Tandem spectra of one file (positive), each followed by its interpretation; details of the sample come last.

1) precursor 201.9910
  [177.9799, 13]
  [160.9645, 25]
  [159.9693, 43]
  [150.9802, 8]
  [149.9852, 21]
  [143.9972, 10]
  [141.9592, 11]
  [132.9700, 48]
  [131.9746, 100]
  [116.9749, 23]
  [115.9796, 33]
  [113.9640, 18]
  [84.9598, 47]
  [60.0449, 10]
Reads as inorganic or metal-containing ion. Estimated probability 0.80. Retention 13 s.

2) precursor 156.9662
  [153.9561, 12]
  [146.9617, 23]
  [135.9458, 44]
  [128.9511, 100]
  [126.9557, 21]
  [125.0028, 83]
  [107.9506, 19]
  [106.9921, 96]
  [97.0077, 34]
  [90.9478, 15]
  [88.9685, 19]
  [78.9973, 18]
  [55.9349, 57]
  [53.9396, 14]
Reads as inorganic or metal-containing ion. Estimated probability 0.80. Retention 104 s.

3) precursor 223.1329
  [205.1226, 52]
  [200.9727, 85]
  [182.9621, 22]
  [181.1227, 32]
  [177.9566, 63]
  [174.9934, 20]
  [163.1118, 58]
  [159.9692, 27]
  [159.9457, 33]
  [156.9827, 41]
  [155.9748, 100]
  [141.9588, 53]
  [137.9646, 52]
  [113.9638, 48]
Reads as inorganic or metal-containing ion. Estimated probability 0.80. Retention 179 s.

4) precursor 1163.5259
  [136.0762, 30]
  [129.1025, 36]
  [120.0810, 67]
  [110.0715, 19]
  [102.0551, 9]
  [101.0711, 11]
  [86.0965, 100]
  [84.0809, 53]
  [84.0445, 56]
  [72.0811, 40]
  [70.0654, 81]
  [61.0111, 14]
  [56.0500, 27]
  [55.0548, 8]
Fragments with one fitting formula: 136.0762 C8H10NO+, 129.1025 C6H13N2O+, 120.0810 C8H10N+, 110.0715 C5H8N3+, 102.0551 C4H8NO2+, 101.0711 C4H9N2O+, 86.0965 C5H12N+, 84.0809 C5H10N+, 84.0445 C4H6NO+, 72.0811 C4H10N+, 70.0654 C4H8N+, 56.0500 C3H6N+, 55.0548 C4H7+. Retention 222 s.

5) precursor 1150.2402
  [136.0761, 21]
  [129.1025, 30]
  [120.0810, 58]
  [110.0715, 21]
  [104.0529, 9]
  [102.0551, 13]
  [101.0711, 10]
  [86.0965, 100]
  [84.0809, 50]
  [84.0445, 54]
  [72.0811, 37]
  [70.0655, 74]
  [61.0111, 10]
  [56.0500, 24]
Fragments with one fitting formula: 136.0761 C8H10NO+, 129.1025 C6H13N2O+, 120.0810 C8H10N+, 110.0715 C5H8N3+, 102.0551 C4H8NO2+, 101.0711 C4H9N2O+, 86.0965 C5H12N+, 84.0809 C5H10N+, 84.0445 C4H6NO+, 72.0811 C4H10N+, 70.0655 C4H8N+, 56.0500 C3H6N+. Retention 227 s.

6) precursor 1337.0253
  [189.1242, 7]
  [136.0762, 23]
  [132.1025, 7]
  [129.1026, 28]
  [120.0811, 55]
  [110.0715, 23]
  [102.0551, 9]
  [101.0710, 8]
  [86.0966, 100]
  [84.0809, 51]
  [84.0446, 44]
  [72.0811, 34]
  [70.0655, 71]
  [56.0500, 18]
Fragments with one fitting formula: 136.0762 C8H10NO+, 132.1025 C6H14NO2+, 129.1026 C6H13N2O+, 120.0811 C8H10N+, 110.0715 C5H8N3+, 102.0551 C4H8NO2+, 101.0710 C4H9N2O+, 86.0966 C5H12N+, 84.0809 C5H10N+, 84.0446 C4H6NO+, 72.0811 C4H10N+, 70.0655 C4H8N+, 56.0500 C3H6N+. Retention 229 s.

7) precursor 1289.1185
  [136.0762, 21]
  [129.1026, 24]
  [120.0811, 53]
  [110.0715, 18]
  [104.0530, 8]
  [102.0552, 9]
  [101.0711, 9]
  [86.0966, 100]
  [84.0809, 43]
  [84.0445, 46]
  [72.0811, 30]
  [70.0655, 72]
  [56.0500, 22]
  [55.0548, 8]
Fragments with one fitting formula: 136.0762 C8H10NO+, 129.1026 C6H13N2O+, 120.0811 C8H10N+, 110.0715 C5H8N3+, 102.0552 C4H8NO2+, 101.0711 C4H9N2O+, 86.0966 C5H12N+, 84.0809 C5H10N+, 84.0445 C4H6NO+, 72.0811 C4H10N+, 70.0655 C4H8N+, 56.0500 C3H6N+, 55.0548 C4H7+. Retention 229 s.

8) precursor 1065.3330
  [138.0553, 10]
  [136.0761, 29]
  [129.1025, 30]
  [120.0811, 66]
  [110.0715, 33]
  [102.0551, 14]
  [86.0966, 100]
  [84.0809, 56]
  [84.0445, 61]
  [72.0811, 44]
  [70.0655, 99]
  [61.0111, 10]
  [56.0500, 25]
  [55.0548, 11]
Fragments with one fitting formula: 138.0553 C7H8NO2+, 136.0761 C8H10NO+, 129.1025 C6H13N2O+, 120.0811 C8H10N+, 110.0715 C5H8N3+, 102.0551 C4H8NO2+, 86.0966 C5H12N+, 84.0809 C5H10N+, 84.0445 C4H6NO+, 72.0811 C4H10N+, 70.0655 C4H8N+, 56.0500 C3H6N+, 55.0548 C4H7+. Retention 230 s.

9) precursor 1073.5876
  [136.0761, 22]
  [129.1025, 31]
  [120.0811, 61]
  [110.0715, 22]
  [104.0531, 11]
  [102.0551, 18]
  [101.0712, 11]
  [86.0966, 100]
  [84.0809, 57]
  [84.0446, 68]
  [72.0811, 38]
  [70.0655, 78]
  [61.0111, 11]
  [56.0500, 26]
Fragments with one fitting formula: 136.0761 C8H10NO+, 129.1025 C6H13N2O+, 120.0811 C8H10N+, 110.0715 C5H8N3+, 102.0551 C4H8NO2+, 101.0712 C4H9N2O+, 86.0966 C5H12N+, 84.0809 C5H10N+, 84.0446 C4H6NO+, 72.0811 C4H10N+, 70.0655 C4H8N+, 56.0500 C3H6N+. Retention 230 s.

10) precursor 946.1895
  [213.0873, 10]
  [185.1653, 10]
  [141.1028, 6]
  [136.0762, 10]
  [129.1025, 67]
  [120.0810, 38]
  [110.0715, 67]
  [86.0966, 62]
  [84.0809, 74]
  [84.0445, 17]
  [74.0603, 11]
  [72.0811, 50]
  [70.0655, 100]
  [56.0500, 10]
Fragments with one fitting formula: 141.1028 C7H13N2O+, 136.0762 C8H10NO+, 129.1025 C6H13N2O+, 120.0810 C8H10N+, 110.0715 C5H8N3+, 86.0966 C5H12N+, 84.0809 C5H10N+, 84.0445 C4H6NO+, 74.0603 C3H8NO+, 72.0811 C4H10N+, 70.0655 C4H8N+, 56.0500 C3H6N+. Retention 231 s.

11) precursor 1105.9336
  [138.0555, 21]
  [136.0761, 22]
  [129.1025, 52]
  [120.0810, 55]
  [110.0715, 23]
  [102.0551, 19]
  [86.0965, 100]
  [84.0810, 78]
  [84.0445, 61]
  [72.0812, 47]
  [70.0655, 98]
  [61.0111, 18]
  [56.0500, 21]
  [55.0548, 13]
Fragments with one fitting formula: 138.0555 C7H8NO2+, 136.0761 C8H10NO+, 129.1025 C6H13N2O+, 120.0810 C8H10N+, 110.0715 C5H8N3+, 102.0551 C4H8NO2+, 86.0965 C5H12N+, 84.0810 C5H10N+, 84.0445 C4H6NO+, 72.0812 C4H10N+, 70.0655 C4H8N+, 56.0500 C3H6N+, 55.0548 C4H7+. Retention 233 s.

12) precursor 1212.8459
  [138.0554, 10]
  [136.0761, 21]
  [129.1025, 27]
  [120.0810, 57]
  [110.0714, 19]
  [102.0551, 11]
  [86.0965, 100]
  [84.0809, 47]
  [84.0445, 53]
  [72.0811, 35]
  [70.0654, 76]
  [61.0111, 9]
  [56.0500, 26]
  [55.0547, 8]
Fragments with one fitting formula: 138.0554 C7H8NO2+, 136.0761 C8H10NO+, 129.1025 C6H13N2O+, 120.0810 C8H10N+, 110.0714 C5H8N3+, 102.0551 C4H8NO2+, 86.0965 C5H12N+, 84.0809 C5H10N+, 84.0445 C4H6NO+, 72.0811 C4H10N+, 70.0654 C4H8N+, 56.0500 C3H6N+, 55.0547 C4H7+. Retention 245 s.

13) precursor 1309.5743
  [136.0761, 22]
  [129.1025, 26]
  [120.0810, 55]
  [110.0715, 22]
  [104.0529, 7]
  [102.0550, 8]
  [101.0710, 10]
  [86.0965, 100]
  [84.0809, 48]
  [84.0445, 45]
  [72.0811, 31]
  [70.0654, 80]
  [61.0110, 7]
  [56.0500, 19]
Fragments with one fitting formula: 136.0761 C8H10NO+, 129.1025 C6H13N2O+, 120.0810 C8H10N+, 110.0715 C5H8N3+, 102.0550 C4H8NO2+, 101.0710 C4H9N2O+, 86.0965 C5H12N+, 84.0809 C5H10N+, 84.0445 C4H6NO+, 72.0811 C4H10N+, 70.0654 C4H8N+, 56.0500 C3H6N+. Retention 247 s.

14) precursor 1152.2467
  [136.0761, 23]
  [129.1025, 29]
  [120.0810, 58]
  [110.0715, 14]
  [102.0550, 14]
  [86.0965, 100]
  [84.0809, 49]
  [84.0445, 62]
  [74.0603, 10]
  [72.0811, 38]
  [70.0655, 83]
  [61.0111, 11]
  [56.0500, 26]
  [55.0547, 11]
Fragments with one fitting formula: 136.0761 C8H10NO+, 129.1025 C6H13N2O+, 120.0810 C8H10N+, 110.0715 C5H8N3+, 102.0550 C4H8NO2+, 86.0965 C5H12N+, 84.0809 C5H10N+, 84.0445 C4H6NO+, 74.0603 C3H8NO+, 72.0811 C4H10N+, 70.0655 C4H8N+, 56.0500 C3H6N+, 55.0547 C4H7+. Retention 248 s.

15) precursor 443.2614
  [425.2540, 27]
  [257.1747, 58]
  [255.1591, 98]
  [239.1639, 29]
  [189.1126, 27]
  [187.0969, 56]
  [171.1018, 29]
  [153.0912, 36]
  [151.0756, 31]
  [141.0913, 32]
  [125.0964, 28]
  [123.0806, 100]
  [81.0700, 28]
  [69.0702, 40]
Fragments with one fitting formula: 171.1018 C9H15O3+, 153.0912 C9H13O2+, 151.0756 C9H11O2+, 141.0913 C8H13O2+, 125.0964 C8H13O+, 123.0806 C8H11O+, 81.0700 C6H9+, 69.0702 C5H9+. Retention 254 s.

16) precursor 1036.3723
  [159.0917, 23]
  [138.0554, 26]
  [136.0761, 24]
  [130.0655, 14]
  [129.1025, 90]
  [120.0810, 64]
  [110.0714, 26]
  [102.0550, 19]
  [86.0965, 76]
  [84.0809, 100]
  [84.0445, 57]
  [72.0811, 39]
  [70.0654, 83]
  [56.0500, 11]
Fragments with one fitting formula: 159.0917 C10H11N2+, 138.0554 C7H8NO2+, 136.0761 C8H10NO+, 130.0655 C9H8N+, 129.1025 C6H13N2O+, 120.0810 C8H10N+, 110.0714 C5H8N3+, 102.0550 C4H8NO2+, 86.0965 C5H12N+, 84.0809 C5H10N+, 84.0445 C4H6NO+, 72.0811 C4H10N+, 70.0654 C4H8N+, 56.0500 C3H6N+. Retention 256 s.

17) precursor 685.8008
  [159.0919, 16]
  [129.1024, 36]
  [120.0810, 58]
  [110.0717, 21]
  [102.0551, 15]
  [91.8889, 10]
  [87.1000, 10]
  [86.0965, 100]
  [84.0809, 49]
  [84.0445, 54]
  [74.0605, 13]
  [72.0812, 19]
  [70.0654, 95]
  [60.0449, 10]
Fragments with one fitting formula: 159.0919 C10H11N2+, 129.1024 C6H13N2O+, 120.0810 C8H10N+, 110.0717 C5H8N3+, 102.0551 C4H8NO2+, 86.0965 C5H12N+, 84.0809 C5H10N+, 84.0445 C4H6NO+, 74.0605 C3H8NO+, 72.0812 C4H10N+, 70.0654 C4H8N+, 60.0449 C2H6NO+. Retention 259 s.

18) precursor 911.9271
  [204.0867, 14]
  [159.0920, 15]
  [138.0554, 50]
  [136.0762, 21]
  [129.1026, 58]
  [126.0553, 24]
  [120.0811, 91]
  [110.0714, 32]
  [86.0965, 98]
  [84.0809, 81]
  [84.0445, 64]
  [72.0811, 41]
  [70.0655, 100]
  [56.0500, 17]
Fragments with one fitting formula: 159.0920 C10H11N2+, 138.0554 C7H8NO2+, 136.0762 C8H10NO+, 129.1026 C6H13N2O+, 126.0553 C6H8NO2+, 120.0811 C8H10N+, 110.0714 C5H8N3+, 86.0965 C5H12N+, 84.0809 C5H10N+, 84.0445 C4H6NO+, 72.0811 C4H10N+, 70.0655 C4H8N+, 56.0500 C3H6N+. Retention 260 s.

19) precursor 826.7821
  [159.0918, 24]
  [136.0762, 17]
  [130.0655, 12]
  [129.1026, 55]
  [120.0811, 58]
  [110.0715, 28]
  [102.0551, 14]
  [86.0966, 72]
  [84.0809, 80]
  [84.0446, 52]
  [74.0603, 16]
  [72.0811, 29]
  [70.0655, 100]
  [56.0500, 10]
Fragments with one fitting formula: 159.0918 C10H11N2+, 136.0762 C8H10NO+, 130.0655 C9H8N+, 129.1026 C6H13N2O+, 120.0811 C8H10N+, 110.0715 C5H8N3+, 102.0551 C4H8NO2+, 86.0966 C5H12N+, 84.0809 C5H10N+, 84.0446 C4H6NO+, 74.0603 C3H8NO+, 72.0811 C4H10N+, 70.0655 C4H8N+, 56.0500 C3H6N+. Retention 260 s.

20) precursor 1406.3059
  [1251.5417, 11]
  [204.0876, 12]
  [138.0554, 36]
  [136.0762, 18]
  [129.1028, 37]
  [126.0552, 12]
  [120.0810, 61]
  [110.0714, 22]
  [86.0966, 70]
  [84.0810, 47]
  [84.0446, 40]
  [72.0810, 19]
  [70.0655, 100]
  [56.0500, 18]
Fragments with one fitting formula: 138.0554 C7H8NO2+, 136.0762 C8H10NO+, 129.1028 C6H13N2O+, 126.0552 C6H8NO2+, 120.0810 C8H10N+, 110.0714 C5H8N3+, 86.0966 C5H12N+, 84.0810 C5H10N+, 84.0446 C4H6NO+, 72.0810 C4H10N+, 70.0655 C4H8N+, 56.0500 C3H6N+. Retention 260 s.

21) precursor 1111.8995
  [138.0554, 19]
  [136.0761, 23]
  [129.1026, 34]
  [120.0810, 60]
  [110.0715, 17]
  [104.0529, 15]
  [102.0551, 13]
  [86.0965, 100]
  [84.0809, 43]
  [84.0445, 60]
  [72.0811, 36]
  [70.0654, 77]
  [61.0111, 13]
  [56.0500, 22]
Fragments with one fitting formula: 138.0554 C7H8NO2+, 136.0761 C8H10NO+, 129.1026 C6H13N2O+, 120.0810 C8H10N+, 110.0715 C5H8N3+, 102.0551 C4H8NO2+, 86.0965 C5H12N+, 84.0809 C5H10N+, 84.0445 C4H6NO+, 72.0811 C4H10N+, 70.0654 C4H8N+, 56.0500 C3H6N+. Retention 263 s.

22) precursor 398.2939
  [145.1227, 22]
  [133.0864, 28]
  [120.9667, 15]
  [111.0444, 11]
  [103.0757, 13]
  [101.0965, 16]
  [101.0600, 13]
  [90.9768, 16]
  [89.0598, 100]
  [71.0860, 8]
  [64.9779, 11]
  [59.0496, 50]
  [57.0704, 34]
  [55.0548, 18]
Tentative composition C19H44NO5S+. Estimated probability 0.58. Retention 267 s.
Candidates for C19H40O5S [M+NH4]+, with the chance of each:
  39% OCCOCCOCCOCCOCCCCCCCCCCCS
  61% other
Peak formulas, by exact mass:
  55.0548 = C4H7+
  57.0704 = C4H9+
  59.0496 = C3H7O+
  71.0860 = C5H11+
  101.0600 = C5H9O2+
  101.0965 = C6H13O+
  103.0757 = C5H11O2+
  111.0444 = C6H7O2+
  145.1227 = C8H17O2+

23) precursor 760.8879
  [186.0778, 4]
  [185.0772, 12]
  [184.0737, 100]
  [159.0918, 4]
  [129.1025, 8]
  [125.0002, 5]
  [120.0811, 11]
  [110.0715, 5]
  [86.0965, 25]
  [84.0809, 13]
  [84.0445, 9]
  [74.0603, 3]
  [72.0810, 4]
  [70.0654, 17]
Fragments with one fitting formula: 129.1025 C6H13N2O+, 120.0811 C8H10N+, 86.0965 C5H12N+, 84.0809 C5H10N+, 84.0445 C4H6NO+, 70.0654 C4H8N+. Retention 273 s.

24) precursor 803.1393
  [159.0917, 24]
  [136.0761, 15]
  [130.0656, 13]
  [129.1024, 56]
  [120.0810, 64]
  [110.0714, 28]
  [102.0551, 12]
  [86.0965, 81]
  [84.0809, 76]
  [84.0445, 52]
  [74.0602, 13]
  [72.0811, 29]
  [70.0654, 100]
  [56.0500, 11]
Fragments with one fitting formula: 159.0917 C10H11N2+, 136.0761 C8H10NO+, 130.0656 C9H8N+, 129.1024 C6H13N2O+, 120.0810 C8H10N+, 110.0714 C5H8N3+, 102.0551 C4H8NO2+, 86.0965 C5H12N+, 84.0809 C5H10N+, 84.0445 C4H6NO+, 74.0602 C3H8NO+, 72.0811 C4H10N+, 70.0654 C4H8N+, 56.0500 C3H6N+. Retention 276 s.

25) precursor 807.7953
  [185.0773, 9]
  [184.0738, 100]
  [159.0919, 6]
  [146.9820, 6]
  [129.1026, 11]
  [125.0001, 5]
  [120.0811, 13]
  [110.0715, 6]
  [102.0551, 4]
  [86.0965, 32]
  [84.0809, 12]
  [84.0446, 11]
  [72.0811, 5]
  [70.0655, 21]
Fragments with one fitting formula: 159.0919 C10H11N2+, 129.1026 C6H13N2O+, 120.0811 C8H10N+, 110.0715 C5H8N3+, 86.0965 C5H12N+, 84.0809 C5H10N+, 84.0446 C4H6NO+, 70.0655 C4H8N+. Retention 276 s.

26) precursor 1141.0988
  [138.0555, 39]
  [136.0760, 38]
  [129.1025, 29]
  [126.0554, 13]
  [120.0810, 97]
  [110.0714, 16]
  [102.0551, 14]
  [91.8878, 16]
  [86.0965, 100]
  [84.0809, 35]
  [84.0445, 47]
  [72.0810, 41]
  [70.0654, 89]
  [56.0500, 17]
Fragments with one fitting formula: 138.0555 C7H8NO2+, 136.0760 C8H10NO+, 129.1025 C6H13N2O+, 126.0554 C6H8NO2+, 120.0810 C8H10N+, 110.0714 C5H8N3+, 102.0551 C4H8NO2+, 86.0965 C5H12N+, 84.0809 C5H10N+, 84.0445 C4H6NO+, 72.0810 C4H10N+, 70.0654 C4H8N+, 56.0500 C3H6N+. Retention 286 s.

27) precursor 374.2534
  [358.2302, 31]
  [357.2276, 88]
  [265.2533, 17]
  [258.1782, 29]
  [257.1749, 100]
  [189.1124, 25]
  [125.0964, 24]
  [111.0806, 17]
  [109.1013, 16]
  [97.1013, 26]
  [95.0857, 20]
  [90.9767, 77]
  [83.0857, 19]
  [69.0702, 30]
Likely formula C19H32O6 ([M+NH4]+, ion C19H36NO6+). Estimated probability 0.81. Retention 324 s.
Peak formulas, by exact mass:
  69.0702 = C5H9+
  83.0857 = C6H11+
  95.0857 = C7H11+
  97.1013 = C7H13+
  109.1013 = C8H13+
  111.0806 = C7H11O+
  125.0964 = C8H13O+
  189.1124 = C9H17O4+ loss of C10H19NO2
  257.1749 = C14H25O4+ loss of C5H11NO2
  265.2533 = C18H33O+ loss of CH3NO5
  357.2276 = C19H33O6+ loss of NH3

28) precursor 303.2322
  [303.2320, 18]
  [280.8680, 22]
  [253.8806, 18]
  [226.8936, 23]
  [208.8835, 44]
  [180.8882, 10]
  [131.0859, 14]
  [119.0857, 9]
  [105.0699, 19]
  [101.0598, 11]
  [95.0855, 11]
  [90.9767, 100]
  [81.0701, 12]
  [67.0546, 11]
Tentative composition C20H31O2+. Some main peaks are unassigned, so the spectrum may be mixed. Retention 335 s.

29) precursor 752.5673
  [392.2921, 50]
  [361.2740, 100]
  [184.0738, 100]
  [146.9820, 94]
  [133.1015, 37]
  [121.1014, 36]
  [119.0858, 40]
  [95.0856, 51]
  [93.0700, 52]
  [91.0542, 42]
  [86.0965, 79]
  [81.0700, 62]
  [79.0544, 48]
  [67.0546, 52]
Fragments with one fitting formula: 133.1015 C10H13+, 121.1014 C9H13+, 119.0858 C9H11+, 95.0856 C7H11+, 93.0700 C7H9+, 91.0542 C7H7+, 86.0965 C5H12N+, 81.0700 C6H9+, 79.0544 C6H7+, 67.0546 C5H7+. Retention 337 s.

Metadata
Source: Homo sapiens
MS platform: Q Exactive
Study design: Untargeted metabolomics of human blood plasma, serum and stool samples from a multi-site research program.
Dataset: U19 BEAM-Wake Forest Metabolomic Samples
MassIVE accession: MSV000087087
